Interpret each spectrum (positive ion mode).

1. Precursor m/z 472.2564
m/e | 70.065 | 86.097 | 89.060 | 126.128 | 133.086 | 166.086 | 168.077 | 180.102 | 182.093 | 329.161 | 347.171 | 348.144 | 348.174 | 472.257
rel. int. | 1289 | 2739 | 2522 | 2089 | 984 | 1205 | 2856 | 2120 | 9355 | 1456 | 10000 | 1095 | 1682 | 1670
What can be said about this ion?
Fragments with one fitting formula: 168.077 C7H10N3O2+, 166.086 C9H12NO2+, 133.086 C6H13O3+, 126.128 C8H16N+, 89.060 C4H9O2+, 86.097 C5H12N+, 70.065 C4H8N+. Commonly read as 89.060 (polyethylene glycol unit), 86.097 (leucine or isoleucine immonium), though other structures fit. Eluted at 191 s.

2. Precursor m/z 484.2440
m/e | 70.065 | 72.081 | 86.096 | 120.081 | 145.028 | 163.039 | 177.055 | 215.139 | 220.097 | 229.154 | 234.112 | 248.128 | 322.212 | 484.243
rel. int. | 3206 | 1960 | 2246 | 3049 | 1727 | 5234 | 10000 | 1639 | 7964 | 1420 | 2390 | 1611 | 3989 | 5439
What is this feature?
Candidate ion formulas, none certain: C26H34N3O6+ 0.83. Top candidate: [M+H]+ of C26H33N3O6. Assuming C26H34N3O6+: main product ions: 322.212 C17H28N3O3+, 248.128 C14H18NO3+, 234.112 C13H16NO3+, 229.154 C11H21N2O3+, 220.097 C12H14NO3+, 215.139 C10H19N2O3+, 177.055 C10H9O3+, 163.039 C9H7O3+, 145.028 C9H5O2+, 120.081 C8H10N+, 86.096 C5H12N+, 72.081 C4H10N+, 70.065 C4H8N+. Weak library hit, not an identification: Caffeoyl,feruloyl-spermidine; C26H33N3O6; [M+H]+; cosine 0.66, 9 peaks. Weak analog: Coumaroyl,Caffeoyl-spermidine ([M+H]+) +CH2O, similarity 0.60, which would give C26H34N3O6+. Eluted at 167 s.

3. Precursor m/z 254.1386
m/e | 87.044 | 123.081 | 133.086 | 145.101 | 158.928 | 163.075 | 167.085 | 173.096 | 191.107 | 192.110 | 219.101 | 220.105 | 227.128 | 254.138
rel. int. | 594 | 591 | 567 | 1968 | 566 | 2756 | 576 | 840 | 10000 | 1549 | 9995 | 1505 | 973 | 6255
ann | C4H7O2+ (piece *CC(C)C(=O)O) | C8H11O+ | C6H13O3+ | C11H13+ | - | C10H11O2+ (C3H9NO2 lost) | - | C12H13O+ (CH7NO3 lost) | C12H15O2+ (CH5NO2 lost) | - | C13H15O3+ (H2O + NH3 lost) | - | C12H19O4+ (HCN lost) | precursor
What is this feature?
[M+NH4]+ of C13H16O4, probably Ibuprofen carboxy acid, CC(Cc1ccc(C(C)C(=O)O)cc1)C(=O)O. Eluted at 210 s.
Possible structures for C13H16O4 [M+NH4]+ (probability): Ibuprofen carboxy acid, CC(Cc1ccc(C(C)C(=O)O)cc1)C(=O)O 0.89; something else 0.11

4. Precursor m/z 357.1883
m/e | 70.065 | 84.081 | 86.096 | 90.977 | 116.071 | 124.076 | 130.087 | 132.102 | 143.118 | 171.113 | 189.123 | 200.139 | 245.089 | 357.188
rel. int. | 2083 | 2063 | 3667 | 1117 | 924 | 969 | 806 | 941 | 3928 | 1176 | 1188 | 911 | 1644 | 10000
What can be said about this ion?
Fragments with one fitting formula: 171.113 C8H15N2O2+, 143.118 C7H15N2O+, 132.102 C6H14NO2+, 130.087 C6H12NO2+, 124.076 C7H10NO+, 116.071 C5H10NO2+, 86.096 C5H12N+, 84.081 C5H10N+, 70.065 C4H8N+. Commonly read as 86.096 (leucine or isoleucine immonium), 84.081 (lysine or pipecolate immonium), 70.065 (proline immonium), though other structures fit. Candidate ion formulas, none certain: C14H25N6O5+ 0.16. Eluted at 161 s.

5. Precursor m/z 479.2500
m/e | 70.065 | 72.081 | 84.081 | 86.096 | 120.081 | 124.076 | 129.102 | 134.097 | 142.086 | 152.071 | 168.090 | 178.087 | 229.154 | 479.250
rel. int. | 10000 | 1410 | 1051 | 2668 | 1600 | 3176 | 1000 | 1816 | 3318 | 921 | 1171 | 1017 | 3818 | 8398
ann | C4H8N+ | C4H10N+ | C5H10N+ | C5H12N+ | C8H10N+ | C7H10NO+ | C6H13N2O+ | C9H12N+ | C7H12NO2+ | C8H10NO2+ | C8H12N2O2+• | C10H12NO2+ | C11H21N2O3+ | precursor
Which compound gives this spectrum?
Best ion formula, uncertain: C23H35N4O7+. The call may need more than this one scan. Eluted at 157 s.

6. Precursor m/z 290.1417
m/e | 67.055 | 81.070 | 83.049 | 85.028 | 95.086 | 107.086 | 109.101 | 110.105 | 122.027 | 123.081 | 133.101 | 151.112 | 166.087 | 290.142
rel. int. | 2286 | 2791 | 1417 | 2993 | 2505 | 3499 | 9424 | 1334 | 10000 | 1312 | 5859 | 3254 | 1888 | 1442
ann | C5H7+ | C6H9+ | C5H7O+ | C4H5O2+ | C7H11+ | C8H11+ | C8H13+ | - | C3H8NO2S+ | C8H11O+ | C10H13+ | C10H15O+ | C9H12NO2+ | precursor
Which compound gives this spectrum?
Likely formula C13H23NO4S ([M+H]+, ion C13H24NO4S+). Eluted at 193 s.

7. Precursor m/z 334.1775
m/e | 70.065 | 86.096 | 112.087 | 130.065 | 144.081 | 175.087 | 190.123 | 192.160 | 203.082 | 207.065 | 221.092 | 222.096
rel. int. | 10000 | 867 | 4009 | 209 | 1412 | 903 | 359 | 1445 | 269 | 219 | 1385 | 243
ann | C4H8N+ | C5H12N+ | C5H10N3+ | - | C10H10N+ | C10H11N2O+ | - | - | - | - | C11H13N2O3+ | -
What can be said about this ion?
Best ion formula, uncertain: C17H24N3O4+. Eluted at 158 s.

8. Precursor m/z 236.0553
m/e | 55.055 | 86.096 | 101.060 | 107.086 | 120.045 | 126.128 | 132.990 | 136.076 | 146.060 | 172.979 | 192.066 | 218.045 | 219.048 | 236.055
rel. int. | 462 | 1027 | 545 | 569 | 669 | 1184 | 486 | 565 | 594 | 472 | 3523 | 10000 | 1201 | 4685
ann | - | - | - | - | C7H6NO+ | - | - | C8H10NO+ (C3O4 lost) | C9H8NO+ (C2H2O4 lost) | - | C10H10NO3+ (CO2 lost) | C11H8NO4+ (H2O lost) | - | precursor
Best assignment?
Likely formula C11H9NO5 ([M+H]+, ion C11H10NO5+). Eluted at 178 s.

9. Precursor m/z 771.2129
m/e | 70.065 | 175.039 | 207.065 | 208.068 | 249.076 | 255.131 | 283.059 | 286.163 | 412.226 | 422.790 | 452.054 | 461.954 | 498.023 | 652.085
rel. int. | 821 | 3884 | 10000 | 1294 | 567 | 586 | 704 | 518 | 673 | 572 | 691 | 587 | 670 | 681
ann | - | C10H7O3+ | C11H11O4+ | - | C13H13O5+ | - | C16H11O5+ | - | - | - | - | - | - | -
Annotation?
Best ion formula, uncertain: C37H39O18+. The call may need more than this one scan. Eluted at 175 s.

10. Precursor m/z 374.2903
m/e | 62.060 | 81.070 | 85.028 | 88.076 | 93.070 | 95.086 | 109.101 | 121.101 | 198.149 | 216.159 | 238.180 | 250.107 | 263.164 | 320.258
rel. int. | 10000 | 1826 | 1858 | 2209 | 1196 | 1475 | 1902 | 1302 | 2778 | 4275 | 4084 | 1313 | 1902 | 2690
ann | C2H8NO+ | C6H9+ | C4H5O2+ | C4H10NO+ | C7H9+ | C7H11+ | C8H13+ | C9H13+ | C11H20NO2+ | C11H22NO3+ | - | - | - | C20H34NO2+ (3 H2O lost)
Annotation?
Best ion formula, uncertain: C20H40NO5+. Eluted at 208 s.

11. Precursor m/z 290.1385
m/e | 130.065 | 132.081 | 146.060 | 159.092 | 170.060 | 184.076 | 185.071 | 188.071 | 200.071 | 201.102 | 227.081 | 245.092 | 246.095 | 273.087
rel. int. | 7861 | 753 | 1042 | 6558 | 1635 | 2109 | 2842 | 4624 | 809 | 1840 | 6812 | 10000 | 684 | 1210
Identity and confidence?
Fragments with one fitting formula: 159.092 C10H11N2+, 132.081 C9H10N+, 130.065 C9H8N+. Commonly read as 159.092 (tryptophan immonium), 130.065 (indole methylene), though other structures fit. Eluted at 168 s.

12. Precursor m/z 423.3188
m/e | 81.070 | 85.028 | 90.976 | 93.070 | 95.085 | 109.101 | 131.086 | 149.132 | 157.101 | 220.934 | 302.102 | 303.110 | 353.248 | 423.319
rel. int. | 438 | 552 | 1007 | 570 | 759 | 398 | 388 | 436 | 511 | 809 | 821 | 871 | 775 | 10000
ann | C6H9+ | C4H5O2+ | - | C7H9+ | C7H11+ | C8H13+ | C10H11+ | C11H17+ | C12H13+ | - | - | - | - | precursor
Which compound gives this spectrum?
Ion formula C22H44N2NaO4+; adduct and structure open. This ion alone may not settle the call. Eluted at 220 s.

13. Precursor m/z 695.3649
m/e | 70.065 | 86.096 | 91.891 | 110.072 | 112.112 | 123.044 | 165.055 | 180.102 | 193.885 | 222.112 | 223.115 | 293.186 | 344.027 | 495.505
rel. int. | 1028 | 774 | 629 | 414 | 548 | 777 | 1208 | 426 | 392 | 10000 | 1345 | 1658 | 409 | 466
ann | C4H8N+ | C5H12N+ | - | C5H8N3+ | C7H14N+ | C7H7O2+ | C9H9O3+ | C10H14NO2+ | - | C12H16NO3+ | - | C16H25N2O3+ | - | -
Best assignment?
[M+H]+ of C37H50N4O9; a weak lead is NCCCN(CCCCN(CCCNC(=O)CCc1ccc(O)c(O)c1)C(=O)CCc1ccc(O)c(O)c1)C(=O)CCc1ccc(O)c(O)c1 or something close to it. Eluted at 164 s.
Possible structures for C37H50N4O9 [M+H]+ (probability): NCCCN(CCCCN(CCCNC(=O)CCc1ccc(O)c(O)c1)C(=O)CCc1ccc(O)c(O)c1)C(=O)CCc1ccc(O)c(O)c1 0.21; O=C(CCc1ccc(O)c(O)c1)NCCCNCCCCN(CCCNC(=O)CCc1ccc(O)c(O)c1)C(=O)CCc1ccc(O)c(O)c1 (in silico) 0.12; NCCCNCCCCNCCC(C(=O)CCc1ccc(O)c(O)c1)N(C(=O)CCc1ccc(O)c(O)c1)C(=O)CCc1ccc(O)c(O)c1 0.04; something else 0.63

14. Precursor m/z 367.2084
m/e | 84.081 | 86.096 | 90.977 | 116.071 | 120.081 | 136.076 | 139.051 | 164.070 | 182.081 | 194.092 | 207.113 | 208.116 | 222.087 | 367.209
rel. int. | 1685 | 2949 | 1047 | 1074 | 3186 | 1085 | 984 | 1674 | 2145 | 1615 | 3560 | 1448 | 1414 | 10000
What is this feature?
Fragments with one fitting formula: 139.051 C6H7N2O2+, 136.076 C8H10NO+, 120.081 C8H10N+, 116.071 C5H10NO2+, 86.096 C5H12N+, 84.081 C5H10N+. Commonly read as 136.076 (tyrosine immonium), 120.081 (phenylalanine immonium), 86.096 (leucine or isoleucine immonium), though other structures fit. Candidate ion formulas, none certain: C16H27N6O4+ 0.16. Eluted at 167 s.

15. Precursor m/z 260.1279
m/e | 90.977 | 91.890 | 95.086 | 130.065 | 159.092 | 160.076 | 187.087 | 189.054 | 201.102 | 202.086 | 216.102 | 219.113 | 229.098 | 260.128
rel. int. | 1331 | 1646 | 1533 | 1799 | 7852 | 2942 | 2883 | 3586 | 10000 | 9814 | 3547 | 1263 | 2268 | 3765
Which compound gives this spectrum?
Ion formula C15H18NO3+; adduct and structure open. A better scan would help confirm this. Eluted at 200 s.

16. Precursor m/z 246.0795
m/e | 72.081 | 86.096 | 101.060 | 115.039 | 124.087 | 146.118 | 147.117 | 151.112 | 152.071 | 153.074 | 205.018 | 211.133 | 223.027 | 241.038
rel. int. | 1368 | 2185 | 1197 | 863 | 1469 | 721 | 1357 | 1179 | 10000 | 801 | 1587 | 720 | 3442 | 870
ann | C4H10N+ | C5H12N+ | C5H9O2+ | C5H7O3+ | - | C7H16NO2+ (C3O2S lost) | - | C10H15O+ (HNO3S lost) | C8H10NO2+ (C2H6O2S lost) | - | - | - | - | -
Best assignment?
Best ion formula, uncertain: C10H16NO4S+. This ion alone may not settle the call. Eluted at 159 s.

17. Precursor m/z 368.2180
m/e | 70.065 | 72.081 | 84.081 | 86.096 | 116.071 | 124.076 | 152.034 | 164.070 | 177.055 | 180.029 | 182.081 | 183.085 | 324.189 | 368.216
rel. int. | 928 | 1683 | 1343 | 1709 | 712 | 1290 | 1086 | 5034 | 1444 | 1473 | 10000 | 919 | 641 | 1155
ann | C4H8N+ | C4H10N+ | C5H10N+ | C5H12N+ | C5H10NO2+ | C7H10NO+ | C7H6NO3+ | C9H10NO2+ | C10H9O3+ | C8H6NO4+ | C9H12NO3+ | - | - | precursor
Annotation?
Best ion formula, uncertain: C18H30N3O5+. This ion alone may not settle the call. Eluted at 163 s.

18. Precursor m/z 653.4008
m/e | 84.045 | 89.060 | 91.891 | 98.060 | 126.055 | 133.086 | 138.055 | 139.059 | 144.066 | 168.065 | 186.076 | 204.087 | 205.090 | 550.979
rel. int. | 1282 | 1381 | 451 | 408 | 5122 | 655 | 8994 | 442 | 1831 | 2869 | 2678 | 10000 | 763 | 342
ann | C4H6NO+ | - | - | C5H8NO+ | C6H8NO2+ | - | C7H8NO2+ | - | C6H10NO3+ | C8H10NO3+ | C8H12NO4+ | C8H14NO5+ | - | -
What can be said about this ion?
[M+H]+ of C34H56N2O10; a weak lead is CC(=O)NC1C(OC2CCC3(C)C(C2)CC(O)C2C3CCC3(C)C(C(C)CCC(=O)NCC(=O)O)CCC23)OC(CO)C(O)C1O or something close to it. Eluted at 212 s.
Possible structures for C34H56N2O10 [M+H]+ (probability): CC(=O)NC1C(OC2CC3CC(O)CCC3(C)C3CCC4(C)C(C(C)CCC(=O)NCC(=O)O)CCC4C23)OC(CO)C(O)C1O 0.30; CC(=O)NC1C(OC2CCC3(C)C(C2)CC(O)C2C3CCC3(C)C(C(C)CCC(=O)NCC(=O)O)CCC23)OC(CO)C(O)C1O 0.20; something else 0.50

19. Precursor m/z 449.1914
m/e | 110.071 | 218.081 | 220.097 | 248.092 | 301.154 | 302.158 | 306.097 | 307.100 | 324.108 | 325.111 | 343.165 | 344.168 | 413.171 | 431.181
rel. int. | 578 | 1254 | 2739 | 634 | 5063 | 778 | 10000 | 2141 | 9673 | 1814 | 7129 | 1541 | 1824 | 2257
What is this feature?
Losses from the precursor: H2O to 431.181, 2 H2O to 413.171. Fragments with one fitting formula: 110.071 C5H8N3+. Eluted at 197 s.

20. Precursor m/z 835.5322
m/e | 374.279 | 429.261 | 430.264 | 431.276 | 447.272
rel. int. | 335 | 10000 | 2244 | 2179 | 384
ann | - | C24H38NaO5+ | - | C24H40NaO5+ | -
Best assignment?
Best ion formula, uncertain: C48H76NaO10+. Eluted at 230 s.

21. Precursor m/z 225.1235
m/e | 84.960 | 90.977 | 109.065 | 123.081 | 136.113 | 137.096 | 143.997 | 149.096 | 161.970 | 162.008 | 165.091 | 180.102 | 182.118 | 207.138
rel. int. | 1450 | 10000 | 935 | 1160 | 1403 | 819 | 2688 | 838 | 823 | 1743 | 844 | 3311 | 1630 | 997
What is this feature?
Ion formula C11H17N2O3+; adduct and structure open. A better scan would help confirm this. Much of the strong signal is not assigned to this ion. Eluted at 178 s.

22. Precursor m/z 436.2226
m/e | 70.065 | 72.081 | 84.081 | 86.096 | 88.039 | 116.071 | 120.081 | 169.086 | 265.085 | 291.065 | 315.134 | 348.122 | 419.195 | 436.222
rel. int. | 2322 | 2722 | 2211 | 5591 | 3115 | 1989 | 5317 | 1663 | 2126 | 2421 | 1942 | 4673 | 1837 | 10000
ann | C4H8N+ | C4H10N+ | C5H10N+ | C5H12N+ | C3H6NO2+ | C5H10NO2+ | C8H10N+ | C9H13O3+ | C17H13O3+ | C18H11O4+ | C17H19N2O4+ | - | - | precursor
Identity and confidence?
Best ion formula, uncertain: C25H30N3O4+. Eluted at 161 s.

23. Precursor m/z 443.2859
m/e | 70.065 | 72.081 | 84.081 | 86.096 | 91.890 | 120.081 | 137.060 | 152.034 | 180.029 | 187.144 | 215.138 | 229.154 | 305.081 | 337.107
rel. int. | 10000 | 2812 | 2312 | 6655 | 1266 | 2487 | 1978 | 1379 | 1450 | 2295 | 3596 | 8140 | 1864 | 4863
ann | C4H8N+ | C4H10N+ | C5H10N+ | C5H12N+ | - | C8H10N+ | C8H9O2+ | C7H6NO3+ | C8H6NO4+ | C9H19N2O2+ | C10H19N2O3+ | C11H21N2O3+ | - | -
What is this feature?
Likely formula C21H38N4O6 ([M+H]+, ion C21H39N4O6+). Eluted at 167 s.

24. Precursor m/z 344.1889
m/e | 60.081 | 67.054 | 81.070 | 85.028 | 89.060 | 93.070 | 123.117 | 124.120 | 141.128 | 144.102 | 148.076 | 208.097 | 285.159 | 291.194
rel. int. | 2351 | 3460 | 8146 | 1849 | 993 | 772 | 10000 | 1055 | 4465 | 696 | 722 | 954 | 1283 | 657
ann | C3H10N+ | C5H7+ | C6H9+ | C4H5O2+ | - | C7H9+ | C9H15+ | - | C9H17O+ | C7H14NO2+ | C9H10NO+ | C11H14NO3+ | - | -
Identity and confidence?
Best ion formula, uncertain: C17H30NO4S+. Eluted at 212 s.

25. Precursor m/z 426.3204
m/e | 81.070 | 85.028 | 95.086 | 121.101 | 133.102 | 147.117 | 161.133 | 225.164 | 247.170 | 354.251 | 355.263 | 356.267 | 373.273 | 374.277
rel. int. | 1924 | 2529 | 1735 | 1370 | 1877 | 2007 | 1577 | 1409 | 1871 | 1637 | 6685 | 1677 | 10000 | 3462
ann | C6H9+ | C4H5O2+ | C7H11+ | C9H13+ | C10H13+ | C11H15+ | C12H17+ | C17H21+ | - | - | C24H35O2+ (H9NO3 lost) | - | C24H37O3+ (2 H2O + NH3 lost) | -
What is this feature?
[M+NH4]+ of C24H40O5; probably cholic acid, CC(CCC(=O)O)C1CCC2C3C(O)CC4CC(O)CCC4(C)C3CC(O)C12C or a near isomer. Class: Steroids and steroid derivatives. Eluted at 231 s.
Possible structures for C24H40O5 [M+NH4]+ (probability): cholic acid, CC(CCC(=O)O)C1CCC2C3C(O)CC4CC(O)CCC4(C)C3CC(O)C12C 0.11; 3alpha,11beta,12beta-Trihydroxy-5beta-cholan-24-oic Acid, CC(CCC(=O)O)C1CCC2C3CCC4CC(O)CCC4(C)C3C(O)C(O)C12C 0.05; 1,3,12-Trihydroxycholan-24-oic acid, CC(CCC(=O)O)C1CCC2C3CCC4CC(O)CC(O)C4(C)C3CC(O)C12C 0.05; 3a,4b,12a-Trihydroxy-5b-cholanoic acid, CC(CCC(=O)O)C1CCC2C3CCC4C(O)C(O)CCC4(C)C3CC(O)C12C 0.04; avicholic acid, CC(CCC(=O)O)C1C(O)CC2C3C(O)CC4CC(O)CCC4(C)C3CCC21C 0.04; something else 0.71

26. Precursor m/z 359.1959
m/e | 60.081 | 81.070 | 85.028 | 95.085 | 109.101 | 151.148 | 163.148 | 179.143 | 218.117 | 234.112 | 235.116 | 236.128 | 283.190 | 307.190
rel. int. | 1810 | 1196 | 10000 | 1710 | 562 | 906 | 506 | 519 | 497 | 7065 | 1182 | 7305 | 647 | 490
ann | C3H10N+ | C6H9+ | C4H5O2+ | C7H11+ | C8H13+ | C11H19+ | C12H19+ | C12H19O+ | C13H16NO2+ | C13H16NO3+ | - | C13H18NO3+ | - | -
Best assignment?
Ion formula C20H27N2O4+; adduct and structure open. A better scan would help confirm this. Eluted at 215 s.

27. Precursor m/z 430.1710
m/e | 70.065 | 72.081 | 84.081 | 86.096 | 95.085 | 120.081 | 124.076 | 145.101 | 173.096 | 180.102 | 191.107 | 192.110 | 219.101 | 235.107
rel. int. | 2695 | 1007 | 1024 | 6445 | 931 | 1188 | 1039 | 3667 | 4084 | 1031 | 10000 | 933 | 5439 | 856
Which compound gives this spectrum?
Candidate ion formulas, none certain: C19H28NO10+ 0.72. Assuming C19H28NO10+: fragment formulas: 219.101 C13H15O3+, 191.107 C12H15O2+, 180.102 C10H14NO2+, 173.096 C12H13O+, 145.101 C11H13+, 95.085 C7H11+. Eluted at 178 s.

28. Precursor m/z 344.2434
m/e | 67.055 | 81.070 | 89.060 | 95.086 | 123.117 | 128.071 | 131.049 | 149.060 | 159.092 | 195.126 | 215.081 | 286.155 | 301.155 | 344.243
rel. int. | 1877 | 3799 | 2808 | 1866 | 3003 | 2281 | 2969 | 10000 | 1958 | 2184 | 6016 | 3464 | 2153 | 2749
ann | C5H7+ | C6H9+ | - | C7H11+ | C9H15+ | C6H10NO2+ | C9H7O+ | C9H9O2+ | - | C11H17NO2+• | - | - | - | precursor
Annotation?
Likely formula C18H33NO5 ([M+H]+, ion C18H34NO5+). A better scan would help confirm this. Eluted at 214 s.

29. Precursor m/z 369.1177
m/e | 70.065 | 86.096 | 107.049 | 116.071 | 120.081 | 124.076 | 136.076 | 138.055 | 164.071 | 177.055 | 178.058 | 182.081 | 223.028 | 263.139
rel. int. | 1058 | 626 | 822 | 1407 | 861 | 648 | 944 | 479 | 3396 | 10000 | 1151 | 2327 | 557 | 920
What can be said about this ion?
Fragments with one fitting formula: 136.076 C8H10NO+, 124.076 C7H10NO+, 120.081 C8H10N+, 116.071 C5H10NO2+, 107.049 C7H7O+, 86.096 C5H12N+, 70.065 C4H8N+. Eluted at 160 s.

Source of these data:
Sample origin: Homo sapiens
MS platform: Q Exactive
Preparation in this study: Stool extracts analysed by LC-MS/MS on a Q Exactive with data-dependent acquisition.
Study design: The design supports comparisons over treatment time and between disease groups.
Sample metadata: material: feces; time: week 3; clinical group: Crohn's disease
Title: Untargeted Metabolomics Samples UCSD
